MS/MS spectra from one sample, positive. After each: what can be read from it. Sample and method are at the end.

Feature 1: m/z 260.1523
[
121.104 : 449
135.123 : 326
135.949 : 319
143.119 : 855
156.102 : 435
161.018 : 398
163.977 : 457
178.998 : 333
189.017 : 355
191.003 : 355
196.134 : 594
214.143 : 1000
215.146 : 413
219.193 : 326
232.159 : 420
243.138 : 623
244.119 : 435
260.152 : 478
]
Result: Ion formula probably C12H22NO5+. A better scan would help confirm this. Some main peaks are unassigned, so the spectrum may be mixed. Elutes at 1.4 min.

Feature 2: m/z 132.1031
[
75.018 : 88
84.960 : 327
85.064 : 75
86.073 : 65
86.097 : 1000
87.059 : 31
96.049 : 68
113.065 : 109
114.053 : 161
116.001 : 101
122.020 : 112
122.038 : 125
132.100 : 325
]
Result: Likely formula C6H13NO2 ([M+H]+, ion C6H14NO2+). Likely class: Carboxylic acids and derivatives. A better scan would help confirm this. (p = 0.92). Elutes at 1.4 min.
Peak formulas, by exact mass: 86.097 = C5H12N+ (loss of CH2O2)
Candidates for C6H13NO2 [M+H]+, with the chance of each: Leucine, CC(C)CC(N)C(=O)O (0.44); Isoleucine, CCC(C)C(N)C(=O)O (0.06); none of these (0.50)

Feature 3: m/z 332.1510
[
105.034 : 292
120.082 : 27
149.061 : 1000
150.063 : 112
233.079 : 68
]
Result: C18H18O5, seen as [M+NH4]+; assigned to Diethylene glycol dibenzoate, O=C(OCCOCCOC(=O)c1ccccc1)c1ccccc1. Likely class: Benzene and substituted derivatives. A better scan would help confirm this. (p = 0.91). Elutes at 1.2 min.
Peak formulas, by exact mass: 149.061 = C9H9O2+ (loss of C9H13NO3); 105.034 = C7H5O+ benzoyl
Candidates for C18H18O5 [M+NH4]+, with the chance of each: Diethylene glycol dibenzoate, O=C(OCCOCCOC(=O)c1ccccc1)c1ccccc1 (0.91); none of these (0.09)

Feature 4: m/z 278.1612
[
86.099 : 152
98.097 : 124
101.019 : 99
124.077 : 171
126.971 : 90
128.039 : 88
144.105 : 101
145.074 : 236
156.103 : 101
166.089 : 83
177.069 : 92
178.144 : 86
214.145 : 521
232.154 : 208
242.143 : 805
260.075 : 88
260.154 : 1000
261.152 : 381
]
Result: Composition C12H24NO6+; not identified further. A better scan would help confirm this. Elutes at 1.3 min.

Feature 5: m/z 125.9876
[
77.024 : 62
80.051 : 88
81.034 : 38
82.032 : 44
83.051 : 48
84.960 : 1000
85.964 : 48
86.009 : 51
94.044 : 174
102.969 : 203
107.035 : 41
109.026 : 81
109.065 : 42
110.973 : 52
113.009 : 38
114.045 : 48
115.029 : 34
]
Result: Reads as inorganic or metal-containing ion. (p = 0.80). Elutes at 1.4 min.

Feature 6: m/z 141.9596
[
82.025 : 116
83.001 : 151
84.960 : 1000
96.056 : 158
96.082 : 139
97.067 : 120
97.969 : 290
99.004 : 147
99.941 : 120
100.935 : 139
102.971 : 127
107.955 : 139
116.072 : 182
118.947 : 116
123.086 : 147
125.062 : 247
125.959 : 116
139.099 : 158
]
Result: Neutral losses: CO2 to 97.969. No confident formula. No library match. Elutes at 1.6 min.

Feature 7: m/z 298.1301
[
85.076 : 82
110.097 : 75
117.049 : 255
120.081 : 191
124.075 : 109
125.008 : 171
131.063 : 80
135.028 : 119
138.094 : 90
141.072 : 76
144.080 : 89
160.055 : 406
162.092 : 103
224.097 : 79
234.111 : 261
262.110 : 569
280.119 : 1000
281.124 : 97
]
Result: Ion formula probably C14H20NO6+. (p = 0.79). Elutes at 1.5 min.
Peak formulas, by exact mass: 280.119 = C14H18NO5+ (loss of H2O); 262.110 = C14H16NO4+ (loss of 2 H2O); 162.092 = C10H12NO+ (loss of C4H8O5); 141.072 = C11H9+ (loss of C3H11NO6); 120.081 = C8H10N+ (loss of C6H10O6); 110.097 = C7H12N+ (loss of C7H8O6)

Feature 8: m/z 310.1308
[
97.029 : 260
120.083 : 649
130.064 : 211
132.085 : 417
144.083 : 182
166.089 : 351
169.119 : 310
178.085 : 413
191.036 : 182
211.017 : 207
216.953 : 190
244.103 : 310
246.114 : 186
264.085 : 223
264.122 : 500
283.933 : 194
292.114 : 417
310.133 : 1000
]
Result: Neutral losses: CH2O2 + H2O to 246.114. Small ions: 120.083 C8H10N+. Possible markers: 120.083 (phenylalanine immonium). No confident formula. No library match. Elutes at 1.4 min.

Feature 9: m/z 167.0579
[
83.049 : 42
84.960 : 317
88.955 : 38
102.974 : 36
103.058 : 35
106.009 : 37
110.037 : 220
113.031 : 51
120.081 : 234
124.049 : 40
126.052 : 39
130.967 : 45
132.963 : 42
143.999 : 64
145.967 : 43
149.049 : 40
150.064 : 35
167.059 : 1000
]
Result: Ion formula probably C6H7N4O2+. A better scan would help confirm this. Elutes at 1.4 min.

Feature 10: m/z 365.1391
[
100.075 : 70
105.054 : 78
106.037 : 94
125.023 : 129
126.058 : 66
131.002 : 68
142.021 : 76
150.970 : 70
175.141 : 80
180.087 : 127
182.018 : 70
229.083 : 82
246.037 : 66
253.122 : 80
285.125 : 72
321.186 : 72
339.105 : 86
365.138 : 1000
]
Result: Ion formula probably C20H22NaO5+. Another ion of the same compound would help confirm this. Elutes at 1.4 min.

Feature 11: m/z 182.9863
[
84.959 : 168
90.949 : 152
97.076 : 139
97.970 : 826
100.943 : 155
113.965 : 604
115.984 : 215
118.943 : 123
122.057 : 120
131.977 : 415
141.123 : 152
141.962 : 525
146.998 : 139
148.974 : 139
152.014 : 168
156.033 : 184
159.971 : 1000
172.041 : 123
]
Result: Reads as inorganic or metal-containing ion. A better scan would help confirm this. (p = 0.78). Elutes at 1.3 min.

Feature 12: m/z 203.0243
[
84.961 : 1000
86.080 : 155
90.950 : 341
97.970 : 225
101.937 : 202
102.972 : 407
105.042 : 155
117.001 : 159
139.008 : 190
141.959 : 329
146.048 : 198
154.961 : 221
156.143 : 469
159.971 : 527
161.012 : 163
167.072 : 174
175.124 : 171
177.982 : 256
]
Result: Neutral losses: CH2O2 + H2O to 139.008. No confident formula. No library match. Elutes at 1.6 min.

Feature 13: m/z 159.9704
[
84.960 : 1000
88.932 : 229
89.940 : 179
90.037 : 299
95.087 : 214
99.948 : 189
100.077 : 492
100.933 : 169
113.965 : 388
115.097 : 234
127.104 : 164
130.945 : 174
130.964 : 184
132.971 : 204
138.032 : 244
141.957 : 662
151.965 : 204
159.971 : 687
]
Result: Ion formula probably C4H2NO4S+. A better scan would help confirm this. Some main peaks are unassigned, so the spectrum may be mixed. Elutes at 1.3 min.

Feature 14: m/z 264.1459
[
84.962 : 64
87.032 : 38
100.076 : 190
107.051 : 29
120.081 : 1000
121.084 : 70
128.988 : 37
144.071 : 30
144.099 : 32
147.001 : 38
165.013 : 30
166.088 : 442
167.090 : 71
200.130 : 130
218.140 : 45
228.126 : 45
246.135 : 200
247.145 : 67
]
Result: Likely formula C11H21NO6 ([M+H]+, ion C11H22NO6+). Likely class: Carboxylic acids and derivatives. (p = 0.82). Elutes at 1.1 min.
Peak formulas, by exact mass: 246.135 = C11H20NO5+ (loss of H2O); 218.140 = C10H20NO4+ (loss of CH2O2); 200.130 = C10H18NO3+ (loss of CH2O2 + H2O); 166.088 = C9H12NO2+ (loss of C2H10O4); 120.081 = C8H10N+ (loss of C3H12O6); 100.076 = C5H10NO+ (loss of C6H12O5)

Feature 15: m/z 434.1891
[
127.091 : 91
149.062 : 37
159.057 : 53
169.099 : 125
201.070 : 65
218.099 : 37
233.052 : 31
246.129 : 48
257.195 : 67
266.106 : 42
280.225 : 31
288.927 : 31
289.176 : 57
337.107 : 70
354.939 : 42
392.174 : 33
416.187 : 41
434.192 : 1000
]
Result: Ion formula probably C25H28N3O2S+. A better scan would help confirm this. Elutes at 1.6 min.

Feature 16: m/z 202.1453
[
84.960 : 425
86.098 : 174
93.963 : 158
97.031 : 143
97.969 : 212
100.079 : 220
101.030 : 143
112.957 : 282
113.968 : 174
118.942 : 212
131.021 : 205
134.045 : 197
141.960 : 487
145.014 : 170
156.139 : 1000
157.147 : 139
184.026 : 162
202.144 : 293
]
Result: Ion formula probably C10H20NO3+. Some main peaks are unassigned, so the spectrum may be mixed. Elutes at 1.4 min.

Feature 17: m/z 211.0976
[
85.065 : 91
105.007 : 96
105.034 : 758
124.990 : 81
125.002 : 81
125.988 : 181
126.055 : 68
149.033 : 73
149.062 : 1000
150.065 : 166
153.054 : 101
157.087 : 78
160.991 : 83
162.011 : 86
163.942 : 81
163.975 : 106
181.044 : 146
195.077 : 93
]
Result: Likely formula C11H14O4 ([M+H]+, ion C11H15O4+). Some main peaks are unassigned, so the spectrum may be mixed. Elutes at 1.4 min.

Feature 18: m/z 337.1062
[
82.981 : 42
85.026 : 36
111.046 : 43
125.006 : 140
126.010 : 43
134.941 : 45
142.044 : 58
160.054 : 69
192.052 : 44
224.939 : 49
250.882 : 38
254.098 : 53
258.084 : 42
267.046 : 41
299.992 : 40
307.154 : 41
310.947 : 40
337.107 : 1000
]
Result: Ion formula probably C18H18NaO5+. Another ion of the same compound would help confirm this. Elutes at 1.2 min.

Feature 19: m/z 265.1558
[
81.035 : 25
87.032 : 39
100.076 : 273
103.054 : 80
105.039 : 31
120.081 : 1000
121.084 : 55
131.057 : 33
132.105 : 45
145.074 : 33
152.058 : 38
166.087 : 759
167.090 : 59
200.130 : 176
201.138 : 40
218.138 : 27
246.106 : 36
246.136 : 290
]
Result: Tentatively 2-(5-aminopentanoylamino)-3-phenylpropanoic acid, NCCCCC(=O)NC(Cc1ccccc1)C(=O)O or a related isomer (C14H20N2O3, [M+H]+). Likely class: Carboxylic acids and derivatives. (p = 0.51). Elutes at 1.1 min.
Peak formulas, by exact mass: 246.136 = C14H18N2O2+•; 200.130 = C10H18NO3+ (loss of C4H3N); 166.087 = C9H12NO2+ (loss of C5H9NO); 120.081 = C8H10N+ (loss of C6H11NO3); 103.054 = C8H7+ (loss of C6H14N2O3); 100.076 = C5H10NO+ (loss of C9H11NO2)
Candidates for C14H20N2O3 [M+H]+, with the chance of each: 2-(5-aminopentanoylamino)-3-phenylpropanoic acid, NCCCCC(=O)NC(Cc1ccccc1)C(=O)O (0.23); 2-(4-aminopentanoylamino)-3-phenylpropanoic acid, CC(N)CCC(=O)NC(Cc1ccccc1)C(=O)O (0.11); 2-[(4-amino-2-methylbutanoyl)amino]-3-phenylpropanoic acid, CC(CCN)C(=O)NC(Cc1ccccc1)C(=O)O (0.04); none of these (0.62)

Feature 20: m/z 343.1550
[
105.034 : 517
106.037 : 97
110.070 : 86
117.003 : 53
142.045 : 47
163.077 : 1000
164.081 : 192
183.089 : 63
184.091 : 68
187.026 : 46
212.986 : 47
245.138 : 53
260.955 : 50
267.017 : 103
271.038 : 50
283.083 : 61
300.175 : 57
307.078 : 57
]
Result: [M+H]+ of C20H22O5; probably Di(propylene glycol) dibenzoate, CC(COCC(C)OC(=O)c1ccccc1)OC(=O)c1ccccc1 or a near isomer. (p = 0.74). Elutes at 1.4 min.
Peak formulas, by exact mass: 163.077 = C10H11O2+ (loss of C10H12O3); 105.034 = C7H5O+
Candidates for C20H22O5 [M+H]+, with the chance of each: Di(propylene glycol) dibenzoate, CC(COCC(C)OC(=O)c1ccccc1)OC(=O)c1ccccc1 (0.45); 2-(2-benzoyloxypropoxy)propyl benzoate, CC(COC(=O)c1ccccc1)OCC(C)OC(=O)c1ccccc1 (0.20); 3-(3-benzoyloxypropoxy)propyl benzoate, O=C(OCCCOCCCOC(=O)c1ccccc1)c1ccccc1 (0.08); none of these (0.27)

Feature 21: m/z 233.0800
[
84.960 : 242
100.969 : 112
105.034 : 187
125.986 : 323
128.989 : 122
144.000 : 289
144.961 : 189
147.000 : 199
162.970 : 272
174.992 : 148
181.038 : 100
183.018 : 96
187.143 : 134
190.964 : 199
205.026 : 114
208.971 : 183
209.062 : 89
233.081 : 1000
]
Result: No confident formula. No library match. Elutes at 1.3 min.

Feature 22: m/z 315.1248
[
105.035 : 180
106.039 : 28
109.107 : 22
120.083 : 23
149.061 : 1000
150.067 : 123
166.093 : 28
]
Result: [M+H]+ of C18H18O5; best candidate, uncertain: Diethylene glycol dibenzoate, O=C(OCCOCCOC(=O)c1ccccc1)c1ccccc1. A better scan would help confirm this. (p = 0.52). Elutes at 1.1 min.
Peak formulas, by exact mass: 149.061 = C9H9O2+ (loss of C9H10O3); 105.035 = C7H5O+
Candidates for C18H18O5 [M+H]+, with the chance of each: Diethylene glycol dibenzoate, O=C(OCCOCCOC(=O)c1ccccc1)c1ccccc1 (0.52); none of these (0.48)

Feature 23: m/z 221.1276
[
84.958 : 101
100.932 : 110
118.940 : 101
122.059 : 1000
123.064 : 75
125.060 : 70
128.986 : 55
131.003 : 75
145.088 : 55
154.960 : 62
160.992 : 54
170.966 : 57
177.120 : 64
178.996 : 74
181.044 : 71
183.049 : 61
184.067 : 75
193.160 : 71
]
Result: Composition C10H18N2NaO2+; not identified further. A better scan would help confirm this. (p = 0.96). Elutes at 1.2 min.
Peak formulas, by exact mass: 125.060 = C7H9O2+ (loss of C3H9N2Na); 122.059 = C5H9NNaO+ (loss of C5H9NO)

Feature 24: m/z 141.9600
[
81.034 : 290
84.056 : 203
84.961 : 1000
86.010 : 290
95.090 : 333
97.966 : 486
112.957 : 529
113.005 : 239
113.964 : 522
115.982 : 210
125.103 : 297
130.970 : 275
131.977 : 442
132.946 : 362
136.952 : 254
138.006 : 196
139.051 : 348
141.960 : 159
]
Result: Ion formula probably C4NO3S+. Another ion of the same compound would help confirm this. Some main peaks are unassigned, so the spectrum may be mixed. Elutes at 1.2 min.

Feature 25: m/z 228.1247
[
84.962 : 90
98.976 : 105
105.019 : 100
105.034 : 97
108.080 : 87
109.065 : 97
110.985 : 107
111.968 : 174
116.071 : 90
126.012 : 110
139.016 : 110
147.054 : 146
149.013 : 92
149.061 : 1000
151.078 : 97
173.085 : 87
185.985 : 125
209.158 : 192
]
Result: Ion formula probably C11H18NO4+. (p = 0.79). Elutes at 1.6 min.
Peak formulas, by exact mass: 149.061 = C9H9O2+ (loss of C2H9NO2); 109.065 = C7H9O+ (loss of C4H9NO3); 105.034 = C7H5O+ (loss of C4H13NO3); 105.019 = C3H5O4+ (loss of C8H13N)
Candidates for C11H14O4 [M+NH4]+, with the chance of each: 2-(2-Hydroxyethoxy)ethyl benzoate, O=C(OCCOCCO)c1ccccc1 (0.39); none of these (0.61)

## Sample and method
Species: Homo sapiens
Instrument: maXis
Preparation in this study: Stool extracted with ethanol/methanol, injected in 50% MeOH, C18 reversed-phase UHPLC, Bruker maXis Impact, positive-mode LC-MS/MS.
Sample: clinical group: rotavirus vaccine non-responder; material: stool; extract: ethanol extraction; recent antibiotic use: <1 week
Title: CMI - UVA Fecal Metabolomics 10.11.2018
Accession: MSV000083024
